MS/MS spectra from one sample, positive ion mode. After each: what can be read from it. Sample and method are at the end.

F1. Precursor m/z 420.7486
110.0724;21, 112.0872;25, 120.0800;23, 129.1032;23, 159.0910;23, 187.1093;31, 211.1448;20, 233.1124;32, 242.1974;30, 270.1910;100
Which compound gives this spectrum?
Low-mass fragments fit 159.0910 C10H11N2+, 120.0800 C8H10N+. Commonly read as 159.0910 (tryptophan immonium), 120.0800 (phenylalanine immonium), though other structures fit. Observed at 3.7 min.

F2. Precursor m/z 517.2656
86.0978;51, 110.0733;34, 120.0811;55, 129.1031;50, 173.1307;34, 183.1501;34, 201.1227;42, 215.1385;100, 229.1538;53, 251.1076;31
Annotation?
Low-mass fragments fit 120.0811 C8H10N+. Commonly read as 120.0811 (phenylalanine immonium), though other structures fit. Observed at 3.7 min.

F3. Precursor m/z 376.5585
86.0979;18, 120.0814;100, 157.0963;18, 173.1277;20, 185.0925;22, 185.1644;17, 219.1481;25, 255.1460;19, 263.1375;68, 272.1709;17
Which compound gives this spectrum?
Low-mass fragments fit 120.0814 C8H10N+. Commonly read as 120.0814 (phenylalanine immonium), though other structures fit. Observed at 3.7 min.

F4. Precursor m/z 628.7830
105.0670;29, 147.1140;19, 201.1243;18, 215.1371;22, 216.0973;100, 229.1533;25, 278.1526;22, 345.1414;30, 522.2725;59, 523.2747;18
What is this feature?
No confident match or formula. Observed at 3.7 min.

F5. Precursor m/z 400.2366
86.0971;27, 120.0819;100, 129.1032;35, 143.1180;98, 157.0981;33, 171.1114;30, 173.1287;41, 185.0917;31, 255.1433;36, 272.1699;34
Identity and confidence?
Low-mass fragments fit 173.1287 C8H17N2O2+, 143.1180 C7H15N2O+, 86.0971 C5H12N+. Commonly read as 86.0971 (leucine or isoleucine immonium), though other structures fit. Observed at 3.7 min.

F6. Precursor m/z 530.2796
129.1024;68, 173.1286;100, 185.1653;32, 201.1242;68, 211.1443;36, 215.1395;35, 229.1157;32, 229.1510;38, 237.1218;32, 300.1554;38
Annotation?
Low-mass fragments fit 173.1286 C8H17N2O2+. Observed at 3.7 min.

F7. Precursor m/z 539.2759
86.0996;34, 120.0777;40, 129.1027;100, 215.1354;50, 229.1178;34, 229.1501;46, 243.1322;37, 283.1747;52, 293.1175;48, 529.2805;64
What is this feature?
Not annotated. Observed at 3.8 min.

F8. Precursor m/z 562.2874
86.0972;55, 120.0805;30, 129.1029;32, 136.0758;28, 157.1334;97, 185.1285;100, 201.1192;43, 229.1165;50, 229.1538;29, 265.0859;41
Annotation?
Low-mass fragments fit 157.1334 C8H17N2O+, 136.0758 C8H10NO+, 120.0805 C8H10N+, 86.0972 C5H12N+. Commonly read as 136.0758 (tyrosine immonium), 120.0805 (phenylalanine immonium), 86.0972 (leucine or isoleucine immonium), though other structures fit. Observed at 3.8 min.

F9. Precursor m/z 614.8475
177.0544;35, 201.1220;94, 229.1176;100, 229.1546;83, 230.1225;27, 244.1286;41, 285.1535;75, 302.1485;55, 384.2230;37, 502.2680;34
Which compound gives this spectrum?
Unassigned. Observed at 3.8 min.

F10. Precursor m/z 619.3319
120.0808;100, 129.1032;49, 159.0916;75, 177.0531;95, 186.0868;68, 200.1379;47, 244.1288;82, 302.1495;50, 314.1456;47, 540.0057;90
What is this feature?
Low-mass fragments fit 159.0916 C10H11N2+, 120.0808 C8H10N+. Commonly read as 159.0916 (tryptophan immonium), 120.0808 (phenylalanine immonium), though other structures fit. Observed at 3.8 min.

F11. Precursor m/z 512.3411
86.0975;20, 116.0713;23 = C5H10NO2+, 129.1035;16, 143.1181;59 = C7H15N2O+, 171.1129;100 = C8H15N2O2+, 199.1778;17, 284.1972;31 = C14H26N3O3+, 370.2728;72, 388.2834;35, 495.2876;61
Annotation?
C25H46N5O6+; most likely C25H45N5O6 as [M+H]+. No structure assigned. This scan alone may not settle the call. Observed at 3.8 min.

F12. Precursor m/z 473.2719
86.0970;60 = C5H12N+, 110.0731;64, 120.0811;92 = C8H10N+, 159.0911;52 = C10H11N2+, 201.1213;100, 215.1390;68 = C10H19N2O3+, 217.1348;52, 229.1145;52, 229.1513;59, 244.1652;51 = C11H22N3O3+
What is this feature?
Tentative composition C25H37N4O5+. This scan alone may not settle the call. Observed at 3.8 min.

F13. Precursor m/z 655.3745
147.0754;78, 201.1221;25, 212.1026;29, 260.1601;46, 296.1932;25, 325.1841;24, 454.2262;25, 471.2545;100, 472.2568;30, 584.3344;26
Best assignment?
Unassigned. Observed at 3.8 min.

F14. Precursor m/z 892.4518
248.1234;14 = C9H18N3O5+, 284.1381;15, 385.1878;12, 513.2432;9, 513.2985;8, 531.2545;100, 532.2573;23, 694.3188;20, 695.3218;11, 892.4523;34 = C44H62N9O11+ (precursor)
What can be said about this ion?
Likely CC(C)C(N)C(=O)NC(C(=O)NC(Cc1ccc(O)cc1)C(=O)N1CCCC1C(=O)NC(Cc1c[nH]c2ccccc12)C(=O)NC(C(=O)NC(CCC(N)=O)C(=O)O)C(C)O)C(C)C or a close isomer (C44H61N9O11, [M+H]+). Class: Polypeptides. Observed at 3.9 min.
Candidates for C44H61N9O11 [M+H]+, with the chance of each: CC(C)C(N)C(=O)NC(C(=O)NC(Cc1ccc(O)cc1)C(=O)N1CCCC1C(=O)NC(Cc1c[nH]c2ccccc12)C(=O)NC(C(=O)NC(CCC(N)=O)C(=O)O)C(C)O)C(C)C: 0.74 | something else: 0.26

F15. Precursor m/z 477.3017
86.0980;28, 120.0807;41 = C8H10N+, 136.0748;22 = C8H10NO+, 199.1786;100, 215.1385;29 = C10H19N2O3+, 227.1738;79 = C10H24N2NaO2+, 263.1378;28, 284.1234;49 = C12H18N3O5+, 328.0911;25, 397.2065;38
Identity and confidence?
Tentative composition C23H42N4NaO5+. This ion alone may not settle the call. Observed at 3.9 min.

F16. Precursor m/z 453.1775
86.0966;46 = C5H12N+, 104.0524;66 = C4H10NS+, 110.0715;62 = C5H8N3+, 120.0810;64 = C8H10N+, 129.1013;49, 146.0610;48 = C9H8NO+, 159.0900;35, 175.0875;58 = C10H11N2O+, 200.0706;100, 246.0718;52 = C8H12N3O6+
What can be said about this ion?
C20H29N4O6S+; most likely C20H28N4O6S as [M+H]+. No structure assigned. This scan alone may not settle the call. Observed at 3.9 min.
Candidates for C20H28N4O6S [M+H]+, with the chance of each: CSCCC(NC(C)=O)C(=O)NC(CC(N)=O)C(=O)NC(Cc1ccccc1)C(=O)O (in silico): 0.19 | something else: 0.81

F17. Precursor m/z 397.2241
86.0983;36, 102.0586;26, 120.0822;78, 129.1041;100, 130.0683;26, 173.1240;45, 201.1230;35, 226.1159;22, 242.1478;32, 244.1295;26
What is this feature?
Unassigned. Observed at 3.9 min.

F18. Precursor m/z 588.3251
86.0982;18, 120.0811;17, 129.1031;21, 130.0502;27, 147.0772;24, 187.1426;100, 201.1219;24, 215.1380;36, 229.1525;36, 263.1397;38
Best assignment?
Low-mass fragments fit 130.0502 C5H8NO3+, 120.0811 C8H10N+. Commonly read as 120.0811 (phenylalanine immonium), though other structures fit. Observed at 3.9 min.

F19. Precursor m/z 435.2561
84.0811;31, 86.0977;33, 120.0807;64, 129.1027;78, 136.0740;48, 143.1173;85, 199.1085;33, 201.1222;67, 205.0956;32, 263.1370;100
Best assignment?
Low-mass fragments fit 120.0807 C8H10N+, 84.0811 C5H10N+. Commonly read as 120.0807 (phenylalanine immonium), 84.0811 (lysine or pipecolate immonium), though other structures fit. Observed at 3.9 min.

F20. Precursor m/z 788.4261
197.1286;21 = C10H17N2O2+, 242.1491;40 = C11H20N3O3+, 272.1589;100, 370.2071;64, 419.2270;72, 472.2549;29, 489.2806;35, 517.2756;96, 518.2792;27, 788.4323;40 = C37H58N9O10+ (precursor)
Which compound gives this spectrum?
Tentative composition C37H58N9O10+. Observed at 3.9 min.

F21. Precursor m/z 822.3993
169.0979;38 = C8H13N2O2+, 240.1668;20 = C7H22N5O4+, 268.1639;80, 279.1324;82, 397.2043;24 = C13H29N6O8+, 427.1939;36, 445.2075;49, 516.2779;25, 544.2763;100, 545.2788;27
Annotation?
C41H56N7O11+; most likely C41H55N7O11 as [M+H]+. No structure assigned. Class: Carboxylic acids and derivatives. Observed at 3.9 min.

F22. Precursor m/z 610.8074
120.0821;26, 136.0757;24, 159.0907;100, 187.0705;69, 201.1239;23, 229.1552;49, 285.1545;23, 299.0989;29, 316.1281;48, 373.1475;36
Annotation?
Low-mass fragments fit 136.0757 C8H10NO+. Commonly read as 136.0757 (tyrosine immonium), though other structures fit. Observed at 4.0 min.

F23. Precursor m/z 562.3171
110.0716;62 = C5H8N3+, 120.0812;100 = C8H10N+, 129.1042;53, 136.0751;68 = C8H10NO+, 159.1126;53 = C7H15N2O2+, 167.0834;48, 185.0922;47 = C8H13N2O3+, 201.1231;51 = C9H17N2O3+, 217.1314;48, 245.1315;71 = C19H17+
Best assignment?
Tentative composition C28H44N5O7+. This scan alone may not settle the call. Observed at 4.0 min.

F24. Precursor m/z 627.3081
110.0717;45 = C5H8N3+, 120.0820;100, 129.1011;59, 159.0929;50, 177.1027;64 = C10H13N2O+, 205.0983;70, 229.1528;90, 240.1311;47 = C6H18N5O5+, 242.1497;38 = C11H20N3O3+, 262.1193;69 = C13H16N3O3+
What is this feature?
Tentative composition C31H43N6O8+. This scan alone may not settle the call. Observed at 4.0 min.
Candidates for C31H42N6O8 [M+H]+, with the chance of each: CC(C)CC(NC(=O)C(Cc1ccccc1)NC(=O)CNC(=O)CNC(=O)C(Cc1ccc(O)cc1)NC(=O)C(C)N)C(=O)O: 0.10 | CCC(C)C(N)C(=O)NCC(=O)NC(Cc1ccccc1)C(=O)NCC(=O)NC(CO)C(=O)NC(Cc1ccccc1)C(=O)O: 0.08 | CC(C)CC(NC(=O)C(Cc1ccccc1)NC(=O)CNC(=O)CNC(=O)C(N)Cc1ccc(O)cc1)C(=O)NC(C)C(=O)O: 0.05 | CC(C)CC(NC(=O)C(Cc1ccccc1)NC(=O)CNC(=O)C(CCC(N)=O)NC(=O)C(N)Cc1ccc(O)cc1)C(=O)O: 0.03 | CC(C)CC(NC(=O)C(Cc1ccccc1)NC(=O)C(N)CCC(=O)O)C(=O)NC(Cc1ccc(O)cc1)C(=O)NCC(N)=O: 0.03 | something else: 0.71

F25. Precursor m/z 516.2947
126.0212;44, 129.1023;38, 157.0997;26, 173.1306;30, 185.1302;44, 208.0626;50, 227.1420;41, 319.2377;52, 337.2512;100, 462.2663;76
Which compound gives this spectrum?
[M+H]+ of C26H45NO7S; a weak lead is Taurocholic acid, CC(CCC(=O)NCCS(=O)(=O)O)C1CCC2C3C(O)CC4CC(O)CCC4(C)C3CC(O)C12C or something close to it. Observed at 4.0 min.

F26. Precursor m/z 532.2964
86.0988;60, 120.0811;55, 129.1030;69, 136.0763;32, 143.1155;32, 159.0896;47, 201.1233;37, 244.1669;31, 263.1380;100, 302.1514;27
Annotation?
Low-mass fragments fit 136.0763 C8H10NO+, 120.0811 C8H10N+. Commonly read as 136.0763 (tyrosine immonium), 120.0811 (phenylalanine immonium), though other structures fit. Observed at 4.0 min.

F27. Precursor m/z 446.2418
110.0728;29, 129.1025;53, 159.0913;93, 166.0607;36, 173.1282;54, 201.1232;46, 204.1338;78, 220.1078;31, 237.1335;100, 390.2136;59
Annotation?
Low-mass fragments fit 159.0913 C10H11N2+. Commonly read as 159.0913 (tryptophan immonium), though other structures fit. Observed at 4.0 min.

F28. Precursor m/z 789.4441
185.0926;23 = C8H13N2O3+, 229.1545;32 = C11H21N2O3+, 280.1640;34, 298.1740;46, 397.2456;41, 472.2758;100 = C21H38N5O7+, 473.2756;24, 597.3387;26, 615.3453;35, 789.4537;22 = C38H61N8O10+ (precursor)
Which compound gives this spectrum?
C38H61N8O10+; most likely C38H60N8O10 as [M+H]+. No structure assigned. This scan alone may not settle the call. Observed at 4.0 min.

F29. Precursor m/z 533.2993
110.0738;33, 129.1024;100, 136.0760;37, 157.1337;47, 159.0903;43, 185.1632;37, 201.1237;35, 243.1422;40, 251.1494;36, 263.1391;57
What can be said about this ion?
Low-mass fragments fit 157.1337 C8H17N2O+, 136.0760 C8H10NO+. Commonly read as 136.0760 (tyrosine immonium), though other structures fit. Observed at 4.1 min.

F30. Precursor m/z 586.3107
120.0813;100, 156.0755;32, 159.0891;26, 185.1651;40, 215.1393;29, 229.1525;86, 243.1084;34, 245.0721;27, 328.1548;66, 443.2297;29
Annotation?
Low-mass fragments fit 120.0813 C8H10N+. Commonly read as 120.0813 (phenylalanine immonium), though other structures fit. Observed at 4.1 min.

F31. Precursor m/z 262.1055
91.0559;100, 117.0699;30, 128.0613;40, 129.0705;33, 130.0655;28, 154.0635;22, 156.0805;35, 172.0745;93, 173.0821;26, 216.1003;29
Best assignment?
C14H16NO4+; most likely C14H15NO4 as [M+H]+. No structure assigned. Observed at 4.1 min.

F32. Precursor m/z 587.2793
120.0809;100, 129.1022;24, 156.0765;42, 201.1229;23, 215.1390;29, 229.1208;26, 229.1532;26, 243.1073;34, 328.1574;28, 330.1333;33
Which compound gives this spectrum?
Low-mass fragments fit 156.0765 C6H10N3O2+, 120.0809 C8H10N+. Commonly read as 120.0809 (phenylalanine immonium), though other structures fit. Observed at 4.1 min.

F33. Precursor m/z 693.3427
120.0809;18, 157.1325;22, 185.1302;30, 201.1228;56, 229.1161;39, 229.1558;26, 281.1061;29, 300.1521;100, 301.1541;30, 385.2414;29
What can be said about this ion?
Low-mass fragments fit 120.0809 C8H10N+. Commonly read as 120.0809 (phenylalanine immonium), though other structures fit. Observed at 4.1 min.

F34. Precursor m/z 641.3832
86.0987;21, 199.1783;18, 201.0868;50 = C8H13N2O4+, 227.1727;16, 229.1532;100, 230.1588;17, 268.1641;31, 286.1728;37 = C8H24N5O6+, 296.1579;62, 314.1704;82 = C14H24N3O5+
Identity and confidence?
Tentative composition C30H53N6O9+. Observed at 4.3 min.

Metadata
Organism or sample type: Mus musculus
Acquired on: maXis 4G
Study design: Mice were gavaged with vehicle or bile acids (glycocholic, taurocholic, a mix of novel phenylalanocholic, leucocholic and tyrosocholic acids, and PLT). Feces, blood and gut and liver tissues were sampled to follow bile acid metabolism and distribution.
Sample metadata: treatment: vehicle; material: duodenum; extract: methanol-water (7:3)
Dataset: Bile acids gavage experiment
